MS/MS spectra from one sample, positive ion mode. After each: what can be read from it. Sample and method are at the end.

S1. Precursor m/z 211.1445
84.960:7 86.097:12[C5H12N+] 87.055:3 88.953:1 97.065:2 98.096:3 114.092:7[C6H12NO+] 115.051:2 125.987:2 126.092:15[C7H12NO+] 143.118:4 143.997:6 171.113:100[C8H15N2O2+] 172.116:7
Result: Ion formula probably C11H19N2O2+. Estimated probability 0.82. Elutes at 2.4 min.

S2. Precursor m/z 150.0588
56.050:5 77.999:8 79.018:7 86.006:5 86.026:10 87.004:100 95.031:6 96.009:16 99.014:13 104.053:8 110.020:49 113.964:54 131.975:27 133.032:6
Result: Ion formula C5H12NO2S+; adduct and structure open. Some main peaks are unassigned, so the spectrum may be mixed. Elutes at 2.4 min.

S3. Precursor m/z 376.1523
56.050:7[C3H6N+] 70.065:18[C4H8N+] 72.081:11[C4H10N+] 84.045:11[C4H6NO+] 86.097:15[C5H12N+] 102.055:10[C4H8NO2+] 116.071:100[C5H10NO2+] 132.102:7[C6H14NO2+] 167.082:26[C8H11N2O2+] 185.093:22[C8H13N2O3+] 217.082:11[C8H13N2O5+] 233.096:21[C9H17N2O3S+] 245.077:8[C9H13N2O6+] 261.091:9[C10H17N2O4S+]
Result: Likely formula C15H25N3O6S ([M+H]+, ion C15H26N3O6S+). This scan alone may not settle the call. Estimated probability 0.79. Elutes at 2.3 min.
Chance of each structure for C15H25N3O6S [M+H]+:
- Glu-Met-Pro, CSCCC(NC(=O)C(N)CCC(=O)O)C(=O)N1CCCC1C(=O)O, p=0.41
- something else, p=0.59

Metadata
Organism or sample type: Staphylococcus aureus
Acquired on: Q Exactive
Preparation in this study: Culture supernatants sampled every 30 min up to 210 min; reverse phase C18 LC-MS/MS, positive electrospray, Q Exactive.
Study design: Exometabolomics of Staphylococcus aureus USA300 grown in two media, RPMI with 10% LB and cation-adjusted Mueller-Hinton broth, sampled over a time course.
Material: culture supernatant
Medium: RPMI + 10% LB
Method: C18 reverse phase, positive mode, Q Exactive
Time: 150 min
Dataset: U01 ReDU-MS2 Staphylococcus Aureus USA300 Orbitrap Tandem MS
Tags: RPMI, CA-MHB, Exo-metabolomics
Repository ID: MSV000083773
